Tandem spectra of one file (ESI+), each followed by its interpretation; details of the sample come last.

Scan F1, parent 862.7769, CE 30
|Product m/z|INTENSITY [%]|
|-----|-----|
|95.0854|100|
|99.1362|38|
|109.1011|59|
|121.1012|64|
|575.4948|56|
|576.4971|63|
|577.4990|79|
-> Best ion formula, uncertain: C54H102NO6+. The selected precursor is its M+2 isotope peak. Elutes at 20.7 min.

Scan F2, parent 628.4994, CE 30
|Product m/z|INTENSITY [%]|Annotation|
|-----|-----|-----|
|81.0434|18||
|88.1123|36||
|89.0597|79|C4H9O2+|
|102.1273|21||
|133.0863|100|C6H13O3+|
|158.8219|16||
|183.0038|17||
|195.1301|18||
-> Best ion formula, uncertain: C32H70NO10+. Elutes at 20.6 min.

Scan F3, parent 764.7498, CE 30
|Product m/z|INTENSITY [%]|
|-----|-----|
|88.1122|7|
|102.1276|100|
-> Best ion formula, uncertain: C49H98NO4+. A better scan would help confirm this. The spectrum may be mixed. Elutes at 20.7 min.

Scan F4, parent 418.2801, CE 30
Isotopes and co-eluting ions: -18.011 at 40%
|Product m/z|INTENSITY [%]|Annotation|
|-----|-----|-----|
|88.1121|100|C5H14N+|
|102.1278|47|C6H16N+|
|181.8129|14||
|195.8644|12||
|367.0141|12||
-> Best ion formula, uncertain: C21H40NO7+. This ion alone may not settle the call. Elutes at 20.6 min.

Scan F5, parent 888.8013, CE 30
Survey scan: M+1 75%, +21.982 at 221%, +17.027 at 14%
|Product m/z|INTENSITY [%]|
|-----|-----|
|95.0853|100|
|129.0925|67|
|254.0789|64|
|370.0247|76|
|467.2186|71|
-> Best ion formula, uncertain: C56H106NO6+. Elutes at 20.6 min.

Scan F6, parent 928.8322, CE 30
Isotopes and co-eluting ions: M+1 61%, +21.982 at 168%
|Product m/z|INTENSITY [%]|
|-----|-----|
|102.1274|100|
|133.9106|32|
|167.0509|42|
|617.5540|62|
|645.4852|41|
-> Best ion formula, uncertain: C59H110NO6+. Elutes at 20.7 min.

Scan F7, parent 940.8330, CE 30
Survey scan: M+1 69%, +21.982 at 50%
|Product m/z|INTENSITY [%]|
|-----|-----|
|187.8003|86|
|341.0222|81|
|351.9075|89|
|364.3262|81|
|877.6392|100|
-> Best ion formula, uncertain: C60H110NO6+. Elutes at 20.7 min.

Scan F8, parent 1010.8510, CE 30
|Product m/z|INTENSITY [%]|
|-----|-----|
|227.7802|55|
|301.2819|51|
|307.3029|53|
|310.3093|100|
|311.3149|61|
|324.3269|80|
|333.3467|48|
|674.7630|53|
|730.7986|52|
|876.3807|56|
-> Best ion formula, uncertain: C60H117NO8P+. Some main peaks are unassigned, so the spectrum may be mixed. Elutes at 20.6 min.

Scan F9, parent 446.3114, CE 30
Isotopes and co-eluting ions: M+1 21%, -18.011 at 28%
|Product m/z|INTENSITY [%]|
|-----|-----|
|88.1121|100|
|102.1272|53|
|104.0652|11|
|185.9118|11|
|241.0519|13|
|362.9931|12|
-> Ranked ion formulas (unconfirmed): C23H44NO7+ (score 0.70, explains 67%). Under C23H44NO7+: main product ions: 102.1272 C6H16N+, 88.1121 C5H14N+. Elutes at 20.6 min.

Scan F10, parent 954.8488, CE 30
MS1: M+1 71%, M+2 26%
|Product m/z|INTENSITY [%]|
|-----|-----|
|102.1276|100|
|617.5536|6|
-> Best ion formula, uncertain: C61H112NO6+. Elutes at 20.6 min.

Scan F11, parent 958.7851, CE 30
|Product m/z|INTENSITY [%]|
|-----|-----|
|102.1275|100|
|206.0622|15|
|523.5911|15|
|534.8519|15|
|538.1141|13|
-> Best ion formula, uncertain: C62H104NO6+. Elutes at 20.7 min.

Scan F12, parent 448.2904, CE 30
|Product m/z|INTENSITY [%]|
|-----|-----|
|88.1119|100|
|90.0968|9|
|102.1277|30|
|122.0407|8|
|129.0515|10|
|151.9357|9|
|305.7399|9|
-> Fragments with one fitting formula: 102.1277 C6H16N+, 88.1119 C5H14N+. Ranked ion formulas (unconfirmed): C22H42NO8+ (score 0.28, explains 51%). Elutes at 20.6 min.

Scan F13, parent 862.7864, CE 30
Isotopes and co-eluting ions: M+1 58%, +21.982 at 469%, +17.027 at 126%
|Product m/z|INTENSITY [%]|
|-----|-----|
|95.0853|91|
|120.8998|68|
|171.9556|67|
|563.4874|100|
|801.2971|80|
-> Best ion formula, uncertain: C54H104NO6+. Elutes at 20.6 min.

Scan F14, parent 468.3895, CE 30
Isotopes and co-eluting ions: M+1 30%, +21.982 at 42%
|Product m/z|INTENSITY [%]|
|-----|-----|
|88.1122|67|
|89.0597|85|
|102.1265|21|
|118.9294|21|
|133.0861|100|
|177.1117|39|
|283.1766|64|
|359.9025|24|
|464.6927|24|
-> Best ion formula, uncertain: C24H54NO7+. Elutes at 20.6 min.

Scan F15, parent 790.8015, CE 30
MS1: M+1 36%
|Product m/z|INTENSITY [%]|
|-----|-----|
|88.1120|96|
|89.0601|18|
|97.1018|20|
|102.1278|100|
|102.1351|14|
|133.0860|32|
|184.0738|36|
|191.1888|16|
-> Fragments with one fitting formula: 133.0860 C6H13O3+, 102.1278 C6H16N+, 88.1120 C5H14N+. Possible markers: 133.0860 (polyethylene glycol unit). Elutes at 20.6 min.

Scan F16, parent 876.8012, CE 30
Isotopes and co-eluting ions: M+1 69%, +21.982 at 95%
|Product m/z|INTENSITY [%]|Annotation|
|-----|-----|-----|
|95.0854|15|C7H11+|
|135.1175|20|C10H15+|
|250.2531|14|C17H32N+|
|368.8323|18||
|422.0879|15||
|575.5032|100|C37H67O4+|
|589.5163|17||
|707.4971|15||
|872.8748|18||
-> Ion C55H106NO6+, likely [M+NH4]+ of C55H102O6; structure open. Likely class: Glycerolipids. Elutes at 20.7 min.

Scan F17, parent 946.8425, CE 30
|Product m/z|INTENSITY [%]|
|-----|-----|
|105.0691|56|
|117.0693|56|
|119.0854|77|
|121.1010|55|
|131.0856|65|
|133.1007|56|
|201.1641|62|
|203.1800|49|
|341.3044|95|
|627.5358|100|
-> Fragments with one fitting formula: 133.1007 C10H13+, 131.0856 C10H11+, 121.1010 C9H13+, 119.0854 C9H11+, 117.0693 C9H9+. The spectrum may be mixed. Elutes at 20.7 min.

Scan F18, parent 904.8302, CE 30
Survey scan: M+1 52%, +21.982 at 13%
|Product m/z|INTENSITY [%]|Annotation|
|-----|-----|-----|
|95.0858|5|C7H11+|
|102.1275|100||
|103.1310|13||
|121.1012|6|C9H13+|
|285.2216|9|C20H29O+|
|287.2367|5|C20H31O+|
|339.2896|6|C21H39O3+|
|603.5383|5||
-> Best ion formula, uncertain: C57H110NO6+. A better scan would help confirm this. Elutes at 20.6 min.

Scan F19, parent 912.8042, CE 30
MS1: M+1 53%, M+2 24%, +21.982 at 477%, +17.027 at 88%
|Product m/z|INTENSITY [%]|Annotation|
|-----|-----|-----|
|107.0858|39|C8H11+|
|109.1013|86|C8H13+|
|121.1016|79|C9H13+|
|588.5089|47|C38H68O4+•|
|589.5086|77||
|590.5264|100|C38H70O4+•|
|591.5264|84||
|613.5126|68||
|614.5292|48||
|615.5255|53||
-> Ion C58H106NO6+, likely [M+NH4]+ of C58H102O6; structure open. A better scan would help confirm this. Elutes at 20.7 min.

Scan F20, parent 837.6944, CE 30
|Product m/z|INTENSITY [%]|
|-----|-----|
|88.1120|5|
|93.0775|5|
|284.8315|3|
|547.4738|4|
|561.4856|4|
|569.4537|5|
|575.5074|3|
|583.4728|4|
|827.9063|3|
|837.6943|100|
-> Best ion formula, uncertain: C52H94NaO6+. The spectrum may be mixed. Elutes at 20.6 min.

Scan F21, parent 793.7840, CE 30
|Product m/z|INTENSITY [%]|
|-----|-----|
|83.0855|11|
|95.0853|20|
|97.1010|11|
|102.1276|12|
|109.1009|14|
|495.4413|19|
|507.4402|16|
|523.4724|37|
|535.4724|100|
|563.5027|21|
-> Best ion formula, uncertain: C51H102NO4+. The selected precursor is its M+1 isotope peak. The spectrum may be mixed. Elutes at 20.6 min.

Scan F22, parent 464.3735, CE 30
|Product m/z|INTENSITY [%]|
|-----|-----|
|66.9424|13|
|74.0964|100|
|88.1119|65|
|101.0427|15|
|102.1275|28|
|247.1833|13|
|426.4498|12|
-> Fragments with one fitting formula: 102.1275 C6H16N+, 88.1119 C5H14N+, 74.0964 C4H12N+. Elutes at 20.7 min.

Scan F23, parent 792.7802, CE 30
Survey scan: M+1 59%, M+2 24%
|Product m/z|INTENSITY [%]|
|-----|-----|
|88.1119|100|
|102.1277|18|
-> Best ion formula, uncertain: C51H102NO4+. A better scan would help confirm this. Elutes at 20.7 min.

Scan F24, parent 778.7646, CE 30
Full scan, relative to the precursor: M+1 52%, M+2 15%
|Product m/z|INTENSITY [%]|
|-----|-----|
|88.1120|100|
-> Best ion formula, uncertain: C50H100NO4+. A better scan would help confirm this. Elutes at 20.7 min.

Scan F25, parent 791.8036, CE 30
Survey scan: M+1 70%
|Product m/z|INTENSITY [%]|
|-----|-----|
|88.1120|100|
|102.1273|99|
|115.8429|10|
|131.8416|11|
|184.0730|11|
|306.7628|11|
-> Fragments with one fitting formula: 102.1273 C6H16N+, 88.1120 C5H14N+. Elutes at 20.7 min.

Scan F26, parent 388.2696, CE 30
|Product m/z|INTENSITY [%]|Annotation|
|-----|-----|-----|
|88.1117|100|C5H14N+|
|102.1274|34|C6H16N+|
|141.0739|11||
|231.9883|16||
-> Best ion formula, uncertain: C20H38NO6+. A better scan would help confirm this. Elutes at 20.6 min.

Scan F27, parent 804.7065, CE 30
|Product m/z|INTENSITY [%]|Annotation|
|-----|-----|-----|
|88.1123|84||
|102.1280|100||
|519.4417|64||
|547.4725|65|C35H63O4+|
|575.5040|76|C37H67O4+|
-> Best ion formula, uncertain: C50H94NO6+. Elutes at 20.6 min.

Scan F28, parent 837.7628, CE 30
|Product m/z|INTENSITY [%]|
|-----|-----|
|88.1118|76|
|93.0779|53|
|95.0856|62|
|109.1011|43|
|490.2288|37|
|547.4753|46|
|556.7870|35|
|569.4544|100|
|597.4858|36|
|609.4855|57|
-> Best ion formula, uncertain: C51H101N2O6+. This ion alone may not settle the call. The spectrum may be mixed. Elutes at 20.6 min.

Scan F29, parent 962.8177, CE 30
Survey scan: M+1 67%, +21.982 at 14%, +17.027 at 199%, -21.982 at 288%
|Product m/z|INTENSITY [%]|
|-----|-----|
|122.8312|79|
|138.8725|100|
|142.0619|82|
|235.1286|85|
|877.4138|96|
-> Best ion formula, uncertain: C62H108NO6+. A better scan would help confirm this. Some main peaks are unassigned, so the spectrum may be mixed. Elutes at 20.6 min.

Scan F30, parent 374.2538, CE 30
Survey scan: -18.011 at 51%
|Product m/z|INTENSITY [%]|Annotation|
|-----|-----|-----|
|88.1121|100|C5H14N+|
|102.1278|93|C6H16N+|
|163.9632|22||
|201.0911|27|C13H13O2+|
|335.8900|27||
-> Best ion formula, uncertain: C19H36NO6+. A better scan would help confirm this. Elutes at 20.7 min.

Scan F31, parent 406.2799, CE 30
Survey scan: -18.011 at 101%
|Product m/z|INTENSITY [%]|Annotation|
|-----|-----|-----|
|88.1117|100|C5H14N+|
|102.1274|41|C6H16N+|
|193.0255|26||
|325.3744|22||
-> Best ion formula, uncertain: C20H40NO7+. This ion alone may not settle the call. Elutes at 20.7 min.

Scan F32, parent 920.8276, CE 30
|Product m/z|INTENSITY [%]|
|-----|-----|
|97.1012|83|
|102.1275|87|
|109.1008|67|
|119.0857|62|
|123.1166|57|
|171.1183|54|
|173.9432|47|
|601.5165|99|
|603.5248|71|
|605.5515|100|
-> Best ion formula, uncertain: C57H110NO7+. A better scan would help confirm this. The spectrum may be mixed. Elutes at 20.7 min.

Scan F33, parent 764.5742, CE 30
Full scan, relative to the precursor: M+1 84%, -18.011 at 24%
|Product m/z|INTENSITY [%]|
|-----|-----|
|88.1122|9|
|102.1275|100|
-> Fragments with one fitting formula: 102.1275 C6H16N+, 88.1122 C5H14N+. Elutes at 20.6 min.

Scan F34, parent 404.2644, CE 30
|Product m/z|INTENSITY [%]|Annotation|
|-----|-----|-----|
|88.1120|100|C5H14N+|
|102.1278|21|C6H16N+|
|146.9919|13|C4H3O6+|
|163.0314|15||
-> Best ion formula, uncertain: C20H38NO7+. A better scan would help confirm this. The spectrum may be mixed. Elutes at 20.7 min.

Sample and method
Instrument: Thermo Orbitrap ID-X Tribrid
Study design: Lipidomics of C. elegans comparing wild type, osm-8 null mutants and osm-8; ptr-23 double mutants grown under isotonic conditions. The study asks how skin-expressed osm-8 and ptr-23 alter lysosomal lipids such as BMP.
Method: positive mode lipidomics, C18
Run type: pooled QC
Sample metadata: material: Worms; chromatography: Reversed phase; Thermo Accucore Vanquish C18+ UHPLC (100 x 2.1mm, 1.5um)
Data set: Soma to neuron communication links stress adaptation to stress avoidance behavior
